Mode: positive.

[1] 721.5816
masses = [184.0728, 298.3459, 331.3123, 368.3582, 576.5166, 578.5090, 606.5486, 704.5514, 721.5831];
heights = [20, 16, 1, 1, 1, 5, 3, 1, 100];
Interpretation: Tentative formulas, best first: C39H82N2O7P+ (89% of fragment height). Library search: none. RT = 351 s

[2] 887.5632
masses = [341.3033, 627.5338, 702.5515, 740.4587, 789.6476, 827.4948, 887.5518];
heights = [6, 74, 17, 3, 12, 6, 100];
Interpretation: Likely formula C47H83O13P ([M+H]+, ion C47H84O13P+). RT = 357 s.
Peak formulas, by exact mass: 627.5338 = C41H71O4+; 341.3033 = C21H41O3+

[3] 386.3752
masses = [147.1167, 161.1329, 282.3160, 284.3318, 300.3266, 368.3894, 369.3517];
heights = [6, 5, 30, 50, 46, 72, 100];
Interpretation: Likely formula C27H47N ([M+H]+, ion C27H48N+). RT = 360 s.
Peak formulas, by exact mass: 369.3517 = C27H45+ loss of NH3; 284.3318 = C19H42N+ loss of C8H6; 282.3160 = C19H40N+ loss of C8H8; 161.1329 = C12H17+; 147.1167 = C11H15+
Chance of each structure for C27H47N [M+H]+: 48% CC(C)CCCC(C)C1CCC2C3CC=C4CC(N)CCC4(C)C3CCC12C; 52% not listed

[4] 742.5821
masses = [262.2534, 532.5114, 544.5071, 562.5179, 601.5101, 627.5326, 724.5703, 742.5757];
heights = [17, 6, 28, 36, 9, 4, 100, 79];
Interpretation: Mass differences fit H2O to 724.5703, C6H12O6 to 562.5179. No confident formula. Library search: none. RT = 366 s

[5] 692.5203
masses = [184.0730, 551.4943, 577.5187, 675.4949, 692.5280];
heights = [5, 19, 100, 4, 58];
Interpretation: Tentative composition C37H75NO8P+. This scan alone may not settle the call. RT = 376 s.
Peak formulas, by exact mass: 692.5280 = precursor; 675.4949 = C37H72O8P+ loss of NH3; 184.0730 = C5H15NO4P+

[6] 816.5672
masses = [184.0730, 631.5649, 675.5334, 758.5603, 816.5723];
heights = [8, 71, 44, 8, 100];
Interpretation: Likely the lipid PS 38:2 (C44H82NO10P, [M+H]+). RT = 390 s.
Peak formulas, by exact mass: 816.5723 = precursor; 675.5334 = C38H76O7P+ loss of C6H7NO3; 631.5649 = C41H75O4+ loss of C3H8NO6P; 184.0730 = C5H15NO4P+

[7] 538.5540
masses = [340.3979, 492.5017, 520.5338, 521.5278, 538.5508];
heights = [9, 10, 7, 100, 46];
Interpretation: Tentative composition C35H72NO2+. RT = 391 s.
Peak formulas, by exact mass: 538.5508 = precursor; 521.5278 = C35H69O2+ loss of NH3

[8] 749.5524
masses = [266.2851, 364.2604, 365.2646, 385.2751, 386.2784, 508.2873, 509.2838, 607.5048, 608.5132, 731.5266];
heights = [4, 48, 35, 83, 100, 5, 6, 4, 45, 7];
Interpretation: Tentative composition C42H78NaO9+. Another ion of the same compound would help confirm this. RT = 397 s.
Peak formulas, by exact mass: 386.2784 = C23H39NaO3+•; 385.2751 = C25H37O3+; 365.2646 = C20H38NaO4+

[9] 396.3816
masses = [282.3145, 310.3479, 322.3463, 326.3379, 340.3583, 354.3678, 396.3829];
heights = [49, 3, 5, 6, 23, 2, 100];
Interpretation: Tentative composition C25H50NO2+. RT = 409 s.
Peak formulas, by exact mass: 396.3829 = precursor; 340.3583 = C22H46NO+ loss of C3H4O; 322.3463 = C22H44N+ loss of C3H6O2; 310.3479 = C21H44N+ loss of C4H6O2; 282.3145 = C19H40N+ loss of C6H10O2

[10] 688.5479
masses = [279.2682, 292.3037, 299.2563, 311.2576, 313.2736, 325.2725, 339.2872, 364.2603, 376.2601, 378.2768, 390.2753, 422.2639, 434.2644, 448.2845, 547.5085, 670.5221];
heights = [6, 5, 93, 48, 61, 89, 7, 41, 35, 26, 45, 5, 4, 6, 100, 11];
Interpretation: Tentative formulas, best first: C42H74NO6+ (91% of fragment height). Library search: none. RT = 412 s

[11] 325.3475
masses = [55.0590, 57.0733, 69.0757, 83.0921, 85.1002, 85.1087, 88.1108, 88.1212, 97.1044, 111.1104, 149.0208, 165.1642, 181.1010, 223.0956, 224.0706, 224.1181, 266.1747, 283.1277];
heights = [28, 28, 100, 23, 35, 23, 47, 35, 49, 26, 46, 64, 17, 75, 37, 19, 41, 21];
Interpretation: Low-mass fragments fit 85.1002 C6H13+. No confident formula. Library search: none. RT = 421 s

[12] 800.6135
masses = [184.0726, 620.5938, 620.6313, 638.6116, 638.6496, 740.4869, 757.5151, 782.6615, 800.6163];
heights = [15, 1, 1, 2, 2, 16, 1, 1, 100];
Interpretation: The ion is C45H87NO8P+. RT = 428 s.
Peak formulas, by exact mass: 800.6163 = precursor; 638.6116 = C40H80NO4+ loss of C5H7O4P; 620.6313 = C41H82NO2+ loss of C4H5O6P; 184.0726 = C5H15NO4P+

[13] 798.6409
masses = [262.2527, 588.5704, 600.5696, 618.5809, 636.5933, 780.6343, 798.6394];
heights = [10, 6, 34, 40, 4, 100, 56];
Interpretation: Mass differences fit H2O to 780.6343, C6H12O6 to 618.5809. No confident formula. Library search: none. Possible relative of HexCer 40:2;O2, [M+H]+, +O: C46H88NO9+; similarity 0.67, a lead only. RT = 436 s

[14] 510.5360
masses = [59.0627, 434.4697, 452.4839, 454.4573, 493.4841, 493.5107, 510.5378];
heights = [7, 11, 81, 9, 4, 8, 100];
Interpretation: Mass differences fit NH3 to 493.5107. Tentative formulas, best first: C32H68N3O+ (58% of fragment height). The first would be C32H67N3O as [M+H]+. Assuming C32H68N3O+: fragments: 493.5107 C32H65N2O+, 452.4839 C30H62NO+, 434.4697 C30H60N+. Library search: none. RT = 449 s

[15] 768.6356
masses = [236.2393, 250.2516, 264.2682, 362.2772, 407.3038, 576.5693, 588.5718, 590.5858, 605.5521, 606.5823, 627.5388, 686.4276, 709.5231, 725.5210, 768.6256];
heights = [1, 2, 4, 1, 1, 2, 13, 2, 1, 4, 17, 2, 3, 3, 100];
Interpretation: The ion is C45H86NO8+. RT = 450 s.
Peak formulas, by exact mass: 606.5823 = C39H76NO3+ loss of C6H10O5; 605.5521 = C39H73O4+ loss of C6H13NO4; 590.5858 = C39H76NO2+ loss of C6H10O6; 588.5718 = C39H74NO2+ loss of C6H12O6; 576.5693 = C38H74NO2+ loss of C7H12O6; 264.2682 = C18H34N+; 250.2516 = C17H32N+

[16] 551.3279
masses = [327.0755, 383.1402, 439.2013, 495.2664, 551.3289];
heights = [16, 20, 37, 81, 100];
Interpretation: Likely formula C34H47O4P ([M+H]+, ion C34H48O4P+). RT = 457 s.
Peak formulas, by exact mass: 551.3289 = precursor; 495.2664 = C30H40O4P+ loss of C4H8; 439.2013 = C26H32O4P+ loss of C8H16; 383.1402 = C22H24O4P+ loss of C12H24
Chance of each structure for C34H47O4P [M+H]+: 28% bis(2,4-ditert-butylphenyl) phenyl phosphate, CC(C)(C)c1ccc(OP(=O)(Oc2ccccc2)Oc2ccc(C(C)(C)C)cc2C(C)(C)C)c(C(C)(C)C)c1; 3% CC(C)(C)c1ccc(OP(=O)(Oc2ccc(C(C)(C)C)cc2)Oc2ccc(C(C)(C)C)cc2C(C)(C)C)cc1 (in silico); 69% not listed

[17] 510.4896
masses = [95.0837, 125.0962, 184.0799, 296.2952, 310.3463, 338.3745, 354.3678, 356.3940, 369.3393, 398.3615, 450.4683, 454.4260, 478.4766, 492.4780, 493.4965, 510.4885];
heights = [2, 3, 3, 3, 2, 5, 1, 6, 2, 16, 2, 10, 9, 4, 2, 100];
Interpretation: Tentative composition C32H64NO3+. This scan alone may not settle the call. RT = 491 s.
Peak formulas, by exact mass: 510.4885 = precursor; 492.4780 = C32H62NO2+ loss of H2O; 454.4260 = C28H56NO3+ loss of C4H8; 450.4683 = C30H60NO+ loss of C2H4O2; 398.3615 = C24H48NO3+ loss of C8H16; 369.3393 = C23H45O3+ loss of C9H19N; 310.3463 = C21H44N+; 296.2952 = C19H38NO+; 125.0962 = C8H13O+

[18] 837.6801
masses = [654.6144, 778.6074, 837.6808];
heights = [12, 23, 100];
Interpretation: Likely formula C47H95N2O6P ([M+Na]+, ion C47H95N2NaO6P+). RT = 494 s.
Peak formulas, by exact mass: 837.6808 = precursor; 778.6074 = C44H86NNaO6P+ loss of C3H9N

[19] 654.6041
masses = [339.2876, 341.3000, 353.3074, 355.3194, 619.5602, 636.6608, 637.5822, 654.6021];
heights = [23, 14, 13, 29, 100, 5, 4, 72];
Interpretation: The ion is C40H80NO5+. This scan alone may not settle the call. RT = 519 s

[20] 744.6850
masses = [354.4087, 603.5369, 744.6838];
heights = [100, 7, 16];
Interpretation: Tentative formulas, best first: C48H90NO4+ (92% of fragment height). Assuming C48H90NO4+: peaks explained: 603.5369 C39H71O4+, 354.4087 C24H52N+. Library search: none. RT = 525 s

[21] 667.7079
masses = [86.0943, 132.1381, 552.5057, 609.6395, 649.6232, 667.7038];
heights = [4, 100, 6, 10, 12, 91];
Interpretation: Tentative composition C43H91N2O2+. This scan alone may not settle the call. RT = 529 s.
Peak formulas, by exact mass: 667.7038 = precursor; 132.1381 = C7H18NO+
Chance of each structure for C43H90N2O2 [M+H]+: 29% avridine, CCCCCCCCCCCCCCCCCCN(CCCCCCCCCCCCCCCCCC)CCCN(CCO)CCO; 71% not listed

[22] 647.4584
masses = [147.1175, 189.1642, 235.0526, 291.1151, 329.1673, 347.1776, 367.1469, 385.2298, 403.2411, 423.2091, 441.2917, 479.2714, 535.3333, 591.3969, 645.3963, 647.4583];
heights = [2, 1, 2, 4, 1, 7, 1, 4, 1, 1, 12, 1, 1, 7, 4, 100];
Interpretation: Tentatively Irgafos 168, CC(C)(C)c1ccc(OP(Oc2ccc(C(C)(C)C)cc2C(C)(C)C)Oc2ccc(C(C)(C)C)cc2C(C)(C)C)c(C(C)(C)C)c1 (C42H63O3P, [M+H]+). RT = 537 s.
Peak formulas, by exact mass: 647.4583 = precursor; 591.3969 = C38H56O3P+ loss of C4H8; 535.3333 = C34H48O3P+ loss of C8H16; 479.2714 = C30H40O3P+ loss of C12H24; 423.2091 = C26H32O3P+; 403.2411 = C24H36O3P+; 367.1469 = C22H24O3P+; 291.1151 = C16H20O3P+; 235.0526 = C12H12O3P+; 189.1642 = C14H21+; 147.1175 = C11H15+
Chance of each structure for C42H63O3P [M+H]+: 60% Irgafos 168, CC(C)(C)c1ccc(OP(Oc2ccc(C(C)(C)C)cc2C(C)(C)C)Oc2ccc(C(C)(C)C)cc2C(C)(C)C)c(C(C)(C)C)c1; 4% tris(3,5-ditert-butylphenyl) phosphite, CC(C)(C)c1cc(OP(Oc2cc(C(C)(C)C)cc(C(C)(C)C)c2)Oc2cc(C(C)(C)C)cc(C(C)(C)C)c2)cc(C(C)(C)C)c1; 36% not listed

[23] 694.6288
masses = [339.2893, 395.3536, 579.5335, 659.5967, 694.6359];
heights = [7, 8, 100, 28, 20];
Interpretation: Likely formula C43H80O5 ([M+NH4]+, ion C43H84NO5+). RT = 537 s.
Peak formulas, by exact mass: 694.6359 = precursor; 659.5967 = C43H79O4+ loss of H2O + NH3; 579.5335 = C37H71O4+ loss of C6H13NO; 395.3536 = C25H47O3+; 339.2893 = C21H39O3+

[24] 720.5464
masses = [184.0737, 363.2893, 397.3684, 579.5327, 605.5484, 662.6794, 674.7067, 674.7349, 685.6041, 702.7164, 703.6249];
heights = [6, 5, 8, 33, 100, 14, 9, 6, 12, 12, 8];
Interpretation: Tentative formulas, best first: C39H80NO6P2+ (50% of fragment height). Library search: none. RT = 548 s

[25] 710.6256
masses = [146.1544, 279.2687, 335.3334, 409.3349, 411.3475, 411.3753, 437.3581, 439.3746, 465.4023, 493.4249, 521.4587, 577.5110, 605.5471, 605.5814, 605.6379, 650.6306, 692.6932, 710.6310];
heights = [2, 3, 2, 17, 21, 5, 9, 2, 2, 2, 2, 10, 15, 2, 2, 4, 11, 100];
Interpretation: Tentative composition C43H84NO6+. Class: Glycerolipids. This scan alone may not settle the call. RT = 555 s.
Peak formulas, by exact mass: 710.6310 = precursor; 605.5471 = C39H73O4+ loss of C4H11NO2; 577.5110 = C36H67NO4+•; 521.4587 = C33H61O4+ loss of C10H23NO2; 493.4249 = C31H57O4+; 411.3475 = C25H47O4+; 335.3334 = C23H43O+; 279.2687 = C19H35O+

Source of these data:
Sample origin: Mus musculus
Run details: time: 24 weeks of age; treatment: high-fat diet, diet reversed to control; strain: C57BL/6; material: sciatic nerve
Dataset: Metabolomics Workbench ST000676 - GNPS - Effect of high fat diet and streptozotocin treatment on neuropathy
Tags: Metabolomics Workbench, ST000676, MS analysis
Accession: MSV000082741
